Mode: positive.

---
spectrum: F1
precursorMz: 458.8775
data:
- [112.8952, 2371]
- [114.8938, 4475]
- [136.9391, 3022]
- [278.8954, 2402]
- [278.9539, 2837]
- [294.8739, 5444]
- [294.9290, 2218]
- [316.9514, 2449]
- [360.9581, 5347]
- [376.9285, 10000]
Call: Reads as inorganic or metal-containing ion. Confidence 0.80. RT 26 s.

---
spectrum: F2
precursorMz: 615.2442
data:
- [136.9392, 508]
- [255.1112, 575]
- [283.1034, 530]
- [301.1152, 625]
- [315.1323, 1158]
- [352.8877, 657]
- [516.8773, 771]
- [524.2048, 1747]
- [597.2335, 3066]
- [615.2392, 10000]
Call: Formula candidates: C33H35N4O8+, score 0.15. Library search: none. RT 27 s.

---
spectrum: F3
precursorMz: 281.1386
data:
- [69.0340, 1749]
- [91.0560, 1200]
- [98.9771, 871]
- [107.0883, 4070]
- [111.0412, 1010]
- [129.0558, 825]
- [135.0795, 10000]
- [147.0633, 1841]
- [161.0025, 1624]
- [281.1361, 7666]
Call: Low-mass fragments fit 129.0558 C6H9O3+, 69.0340 C4H5O+. No confident formula. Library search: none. RT 30 s.

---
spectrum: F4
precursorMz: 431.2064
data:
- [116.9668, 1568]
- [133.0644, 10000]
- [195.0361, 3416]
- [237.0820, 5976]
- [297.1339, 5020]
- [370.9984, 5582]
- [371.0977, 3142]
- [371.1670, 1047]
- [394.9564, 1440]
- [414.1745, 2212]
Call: Tentative composition C24H31O7+. This ion alone may not settle the call. RT 33 s.

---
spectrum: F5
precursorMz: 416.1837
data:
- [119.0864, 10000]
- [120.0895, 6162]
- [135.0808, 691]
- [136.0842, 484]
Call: Low-mass fragments fit 119.0864 C9H11+. No confident formula. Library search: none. RT 38 s.

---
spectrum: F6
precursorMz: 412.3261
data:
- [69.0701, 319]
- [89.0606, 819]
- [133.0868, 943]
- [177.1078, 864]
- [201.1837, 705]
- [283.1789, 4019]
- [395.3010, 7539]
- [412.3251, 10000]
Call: Precursor loses NH3 to 395.3010. Low-mass fragments fit 133.0868 C6H13O3+, 89.0606 C4H9O2+. No confident formula. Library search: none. RT 45 s.

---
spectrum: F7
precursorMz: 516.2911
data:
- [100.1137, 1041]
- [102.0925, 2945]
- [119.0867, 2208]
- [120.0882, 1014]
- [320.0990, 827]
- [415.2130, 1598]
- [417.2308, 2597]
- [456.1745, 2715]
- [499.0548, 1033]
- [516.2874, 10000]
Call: Low-mass fragments fit 119.0867 C9H11+, 102.0925 C5H12NO+. No confident formula. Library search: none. RT 46 s.

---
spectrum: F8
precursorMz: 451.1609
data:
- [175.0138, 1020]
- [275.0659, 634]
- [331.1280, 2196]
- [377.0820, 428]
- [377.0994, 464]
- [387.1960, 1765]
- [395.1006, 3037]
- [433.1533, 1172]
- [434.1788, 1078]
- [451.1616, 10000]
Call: Precursor loses H2O to 433.1533, C4H8 to 395.1006. No confident formula. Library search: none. RT 53 s.

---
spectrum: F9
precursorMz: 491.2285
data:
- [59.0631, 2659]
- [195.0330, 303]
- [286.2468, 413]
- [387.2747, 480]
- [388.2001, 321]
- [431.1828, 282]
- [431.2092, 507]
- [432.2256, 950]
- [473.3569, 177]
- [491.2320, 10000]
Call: Precursor loses C2H4O2 to 431.2092. No confident formula. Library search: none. RT 60 s.

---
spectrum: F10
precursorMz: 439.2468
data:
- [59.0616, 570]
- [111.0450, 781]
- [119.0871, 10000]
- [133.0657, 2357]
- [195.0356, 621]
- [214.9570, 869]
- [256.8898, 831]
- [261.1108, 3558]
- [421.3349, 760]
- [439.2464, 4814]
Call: Low-mass fragments fit 111.0450 C6H7O2+, 59.0616 C2H7N2+. No confident formula. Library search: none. RT 61 s.

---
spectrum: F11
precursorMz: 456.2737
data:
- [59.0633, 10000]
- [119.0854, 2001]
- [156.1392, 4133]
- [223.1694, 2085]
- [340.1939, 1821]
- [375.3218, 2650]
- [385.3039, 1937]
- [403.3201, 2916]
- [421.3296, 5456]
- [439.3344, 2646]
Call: Low-mass fragments fit 156.1392 C9H18NO+, 119.0854 C9H11+. No confident formula. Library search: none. RT 61 s.

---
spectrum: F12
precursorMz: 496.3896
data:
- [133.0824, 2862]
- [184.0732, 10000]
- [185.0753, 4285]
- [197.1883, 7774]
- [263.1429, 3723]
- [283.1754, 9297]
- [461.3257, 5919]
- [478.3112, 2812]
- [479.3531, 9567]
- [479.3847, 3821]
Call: No confident formula. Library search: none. RT 62 s.

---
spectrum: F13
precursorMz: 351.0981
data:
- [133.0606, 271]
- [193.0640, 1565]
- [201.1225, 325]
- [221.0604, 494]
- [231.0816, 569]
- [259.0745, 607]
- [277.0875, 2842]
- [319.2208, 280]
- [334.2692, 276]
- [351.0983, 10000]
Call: Tentative composition C19H20KO4+. This ion alone may not settle the call. Confidence 0.69. RT 63 s.
Peak assignments: 193.0640: C9H14KO2+ loss of C10H6O2 | 221.0604: C15H9O2+ loss of C4H11KO2 | 231.0816: C17H11O+ loss of C2H9KO3 | 351.0983: precursor

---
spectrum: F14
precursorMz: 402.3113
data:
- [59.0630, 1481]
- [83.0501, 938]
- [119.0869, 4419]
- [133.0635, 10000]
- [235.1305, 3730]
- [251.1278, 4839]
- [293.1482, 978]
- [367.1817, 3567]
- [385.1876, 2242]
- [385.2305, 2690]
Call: Low-mass fragments fit 119.0869 C9H11+, 83.0501 C5H7O+. No confident formula. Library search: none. RT 69 s.

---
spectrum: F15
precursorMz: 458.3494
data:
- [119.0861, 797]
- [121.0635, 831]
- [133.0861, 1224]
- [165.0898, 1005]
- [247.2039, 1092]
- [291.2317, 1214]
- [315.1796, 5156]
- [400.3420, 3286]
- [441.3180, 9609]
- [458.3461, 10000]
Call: Low-mass fragments fit 119.0861 C9H11+. No confident formula. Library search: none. RT 89 s.

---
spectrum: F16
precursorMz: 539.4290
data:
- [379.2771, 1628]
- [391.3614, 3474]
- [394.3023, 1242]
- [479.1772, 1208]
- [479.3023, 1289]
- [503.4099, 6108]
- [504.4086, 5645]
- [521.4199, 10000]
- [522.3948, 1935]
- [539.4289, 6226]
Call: Tentative composition C32H59O6+. Confidence 0.76. RT 90 s.
Peak assignments: 503.4099: C32H55O4+ loss of 2 H2O | 521.4199: C32H57O5+ loss of H2O | 539.4289: precursor
Possible structures for C32H58O6 [M+H]+ (probability): 13,20-dioxodotriacontanedioic acid, O=C(O)CCCCCCCCCCCC(=O)CCCCCCC(=O)CCCCCCCCCCCC(=O)O, p=0.16 | none of these, p=0.84

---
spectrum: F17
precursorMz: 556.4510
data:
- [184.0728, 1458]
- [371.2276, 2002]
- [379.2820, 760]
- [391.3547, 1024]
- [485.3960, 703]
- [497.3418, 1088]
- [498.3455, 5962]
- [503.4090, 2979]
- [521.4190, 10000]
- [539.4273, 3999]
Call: Precursor loses NH3 to 539.4273, H2O + NH3 to 521.4190. No confident formula. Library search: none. RT 90 s.

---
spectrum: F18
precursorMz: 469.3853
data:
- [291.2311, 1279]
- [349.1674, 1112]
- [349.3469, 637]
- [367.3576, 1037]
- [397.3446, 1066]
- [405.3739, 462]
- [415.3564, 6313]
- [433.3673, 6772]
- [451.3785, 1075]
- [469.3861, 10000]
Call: Precursor loses H2O to 451.3785, 2 H2O to 433.3673, 3 H2O to 415.3564. Formula candidates: C28H53O5+, score 0.90; C26H54NaO5+, score 0.08. If right, neutral C28H52O5, [M+H]+. Assuming C28H53O5+: fragments: 451.3785 C28H51O4+, 433.3673 C28H49O3+, 415.3564 C28H47O2+, 405.3739 C27H49O2+, 367.3576 C24H47O2+, 349.3469 C24H45O+. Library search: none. RT 91 s.

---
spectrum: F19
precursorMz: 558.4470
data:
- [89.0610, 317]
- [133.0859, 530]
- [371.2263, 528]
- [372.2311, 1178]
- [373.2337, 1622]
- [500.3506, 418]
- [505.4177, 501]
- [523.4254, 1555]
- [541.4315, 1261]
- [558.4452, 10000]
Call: Tentative composition C28H62NO9+. The selected precursor is its M+2 isotope peak. RT 94 s.

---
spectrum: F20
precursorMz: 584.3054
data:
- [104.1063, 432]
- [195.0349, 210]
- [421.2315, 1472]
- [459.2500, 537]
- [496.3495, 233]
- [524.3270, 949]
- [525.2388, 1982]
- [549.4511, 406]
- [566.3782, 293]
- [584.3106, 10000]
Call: Low-mass fragments fit 104.1063 C5H14NO+. No confident formula. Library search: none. RT 94 s.

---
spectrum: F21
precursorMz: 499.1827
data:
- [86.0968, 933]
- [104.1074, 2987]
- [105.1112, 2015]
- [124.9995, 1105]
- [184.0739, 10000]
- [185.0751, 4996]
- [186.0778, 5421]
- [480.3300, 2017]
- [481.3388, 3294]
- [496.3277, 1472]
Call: Low-mass fragments fit 104.1074 C5H14NO+, 86.0968 C5H12N+. No confident formula. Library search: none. RT 99 s.

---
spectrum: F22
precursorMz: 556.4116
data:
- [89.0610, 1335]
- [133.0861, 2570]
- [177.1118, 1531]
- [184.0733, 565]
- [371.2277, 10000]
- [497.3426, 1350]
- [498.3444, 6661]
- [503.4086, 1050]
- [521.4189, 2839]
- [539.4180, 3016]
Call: Precursor loses C3H9N to 497.3426. Low-mass fragments fit 89.0610 C4H9O2+. No confident formula. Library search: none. RT 102 s.

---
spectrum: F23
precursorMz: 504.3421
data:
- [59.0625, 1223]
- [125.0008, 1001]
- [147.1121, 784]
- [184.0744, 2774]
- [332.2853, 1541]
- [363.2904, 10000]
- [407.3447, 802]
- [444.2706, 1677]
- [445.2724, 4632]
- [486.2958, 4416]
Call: Precursor loses C3H9N to 445.2724. No confident formula. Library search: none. RT 104 s.

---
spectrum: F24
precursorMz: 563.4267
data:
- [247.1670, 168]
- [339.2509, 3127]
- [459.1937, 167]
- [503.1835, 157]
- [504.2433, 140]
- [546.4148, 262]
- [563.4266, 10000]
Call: Tentative composition C32H60NaO6+. This ion alone may not settle the call. Confidence 0.55. RT 110 s.
Peak assignments: 247.1670: C14H24NaO2+ | 339.2509: C18H36NaO4+ | 563.4266: precursor

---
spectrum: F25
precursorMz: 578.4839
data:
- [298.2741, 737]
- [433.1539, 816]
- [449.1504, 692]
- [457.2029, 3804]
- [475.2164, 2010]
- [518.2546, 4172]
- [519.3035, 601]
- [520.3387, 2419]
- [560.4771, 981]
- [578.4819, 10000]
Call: Precursor loses H2O to 560.4771. No confident formula. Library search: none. RT 112 s.

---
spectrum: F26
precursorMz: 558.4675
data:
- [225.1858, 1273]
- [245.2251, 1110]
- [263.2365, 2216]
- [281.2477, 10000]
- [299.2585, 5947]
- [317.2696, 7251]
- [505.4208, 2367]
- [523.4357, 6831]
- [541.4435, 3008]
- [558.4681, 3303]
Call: Tentative composition C32H64NO6+. Confidence 0.89. RT 115 s.
Peak assignments: 225.1858: C14H25O2+ | 263.2365: C18H31O+ | 281.2477: C18H33O2+ | 299.2585: C18H35O3+ | 317.2696: C18H37O4+ | 523.4357: C32H59O5+ loss of H2O + NH3 | 558.4681: precursor

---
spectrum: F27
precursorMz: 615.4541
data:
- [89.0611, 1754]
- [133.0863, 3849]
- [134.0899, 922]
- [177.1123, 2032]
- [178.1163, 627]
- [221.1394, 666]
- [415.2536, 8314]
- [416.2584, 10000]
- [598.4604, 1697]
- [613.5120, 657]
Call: Tentative composition C36H64NaO6+. This ion alone may not settle the call. RT 115 s.

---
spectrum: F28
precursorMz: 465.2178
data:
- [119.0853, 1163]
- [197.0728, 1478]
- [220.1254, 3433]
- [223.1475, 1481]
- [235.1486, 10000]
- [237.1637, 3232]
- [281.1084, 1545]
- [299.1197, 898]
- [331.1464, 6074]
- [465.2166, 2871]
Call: Low-mass fragments fit 119.0853 C9H11+. No confident formula. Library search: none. RT 117 s.

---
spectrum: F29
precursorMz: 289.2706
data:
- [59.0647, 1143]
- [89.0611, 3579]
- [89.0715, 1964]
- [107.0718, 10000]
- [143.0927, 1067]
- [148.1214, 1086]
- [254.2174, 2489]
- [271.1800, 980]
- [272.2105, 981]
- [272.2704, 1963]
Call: Low-mass fragments fit 89.0715 C3H9N2O+. No confident formula. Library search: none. RT 142 s.

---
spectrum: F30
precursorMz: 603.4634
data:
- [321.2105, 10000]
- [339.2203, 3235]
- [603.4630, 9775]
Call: Formula candidates: C34H67O6S+, score 0.18. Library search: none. RT 152 s.

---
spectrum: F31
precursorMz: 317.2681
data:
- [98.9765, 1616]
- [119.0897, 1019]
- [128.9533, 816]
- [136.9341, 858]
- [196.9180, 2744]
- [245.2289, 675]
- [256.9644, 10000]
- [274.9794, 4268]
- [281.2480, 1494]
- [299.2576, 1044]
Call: C18H37O4+; most likely C18H36O4 as [M+H]+. No structure assigned. Much of the strong signal is not assigned to this ion. RT 175 s.

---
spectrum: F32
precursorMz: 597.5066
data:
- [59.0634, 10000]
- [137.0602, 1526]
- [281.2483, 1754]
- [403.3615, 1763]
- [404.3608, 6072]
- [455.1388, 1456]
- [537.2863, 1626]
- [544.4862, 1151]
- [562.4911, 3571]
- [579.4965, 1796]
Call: Ion formula C36H69O6+; adduct and structure open. This ion alone may not settle the call. RT 176 s.

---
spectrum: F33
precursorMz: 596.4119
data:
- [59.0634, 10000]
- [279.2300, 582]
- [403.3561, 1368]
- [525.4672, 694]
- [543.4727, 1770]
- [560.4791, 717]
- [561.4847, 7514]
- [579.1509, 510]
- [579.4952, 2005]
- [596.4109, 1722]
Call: Tentative composition C33H58NO8+. A better scan would help confirm this. RT 182 s.

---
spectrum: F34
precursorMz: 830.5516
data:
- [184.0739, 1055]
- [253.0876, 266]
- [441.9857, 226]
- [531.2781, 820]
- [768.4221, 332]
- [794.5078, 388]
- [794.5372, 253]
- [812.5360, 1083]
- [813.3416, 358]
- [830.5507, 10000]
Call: Tentative composition C44H81NO11P+. RT 190 s.

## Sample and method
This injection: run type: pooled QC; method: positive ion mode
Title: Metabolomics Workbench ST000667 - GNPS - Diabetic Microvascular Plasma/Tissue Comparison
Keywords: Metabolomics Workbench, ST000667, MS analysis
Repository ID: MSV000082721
